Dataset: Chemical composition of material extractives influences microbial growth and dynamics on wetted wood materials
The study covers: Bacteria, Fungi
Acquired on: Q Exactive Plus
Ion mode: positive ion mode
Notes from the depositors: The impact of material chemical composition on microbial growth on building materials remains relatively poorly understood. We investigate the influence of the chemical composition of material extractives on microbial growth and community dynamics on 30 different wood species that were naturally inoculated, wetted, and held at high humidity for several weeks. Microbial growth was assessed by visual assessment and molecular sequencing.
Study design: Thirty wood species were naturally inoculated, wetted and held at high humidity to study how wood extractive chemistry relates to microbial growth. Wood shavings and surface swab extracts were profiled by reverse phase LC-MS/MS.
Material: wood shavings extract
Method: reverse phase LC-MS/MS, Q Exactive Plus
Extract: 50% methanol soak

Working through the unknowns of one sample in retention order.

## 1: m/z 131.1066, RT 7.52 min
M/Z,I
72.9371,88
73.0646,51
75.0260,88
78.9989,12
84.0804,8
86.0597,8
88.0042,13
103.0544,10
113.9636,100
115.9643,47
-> C7H15O2+; most likely C7H14O2 as [M+H]+. No structure assigned. Some main peaks are unassigned, so the spectrum may be mixed.

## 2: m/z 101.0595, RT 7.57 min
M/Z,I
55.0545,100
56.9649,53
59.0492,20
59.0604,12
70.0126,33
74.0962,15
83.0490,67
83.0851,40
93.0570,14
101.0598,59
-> C5H9O2+; most likely C5H8O2 as [M+H]+. No structure assigned.

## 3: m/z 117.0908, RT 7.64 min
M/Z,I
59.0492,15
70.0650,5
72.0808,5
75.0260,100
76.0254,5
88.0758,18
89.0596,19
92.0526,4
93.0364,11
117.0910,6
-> The ion is C6H13O2+. This scan alone may not settle the call. Some main peaks are unassigned, so the spectrum may be mixed.

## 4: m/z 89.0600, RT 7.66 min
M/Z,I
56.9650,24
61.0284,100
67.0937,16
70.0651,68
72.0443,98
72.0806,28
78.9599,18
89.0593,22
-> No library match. No formula scored well. Precursor loses C2H4 to 61.0284. Fragments with one fitting formula: 61.0284 C2H5O2+.

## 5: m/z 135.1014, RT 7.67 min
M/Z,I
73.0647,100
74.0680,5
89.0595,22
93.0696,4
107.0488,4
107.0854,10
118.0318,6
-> Likely 2-(2-Ethoxyethoxy)ethanol, CCOCCOCCO (C6H14O3, [M+H]+). Likely class: Organooxygen compounds.
Ranked candidates for C6H14O3 [M+H]+: 2-(2-Ethoxyethoxy)ethanol, CCOCCOCCO: 0.79; none of these: 0.21
Fragment ions: 73.0647: C4H9O+ (*CCOCC); 89.0595: C4H9O2+

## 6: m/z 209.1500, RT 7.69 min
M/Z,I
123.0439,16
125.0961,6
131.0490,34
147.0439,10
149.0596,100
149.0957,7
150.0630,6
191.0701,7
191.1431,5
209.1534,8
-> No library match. No formula scored well.

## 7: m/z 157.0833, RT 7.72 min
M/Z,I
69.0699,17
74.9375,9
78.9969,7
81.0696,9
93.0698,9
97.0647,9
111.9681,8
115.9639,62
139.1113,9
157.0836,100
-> The ion is C6H14NaO3+. Another ion of the same compound would help confirm this.

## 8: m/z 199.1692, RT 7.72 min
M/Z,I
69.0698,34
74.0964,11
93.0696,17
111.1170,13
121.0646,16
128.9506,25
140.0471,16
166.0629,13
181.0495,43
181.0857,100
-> C12H23O2+; most likely C12H22O2 as [M+H]+. No structure assigned. Some main peaks are unassigned, so the spectrum may be mixed.
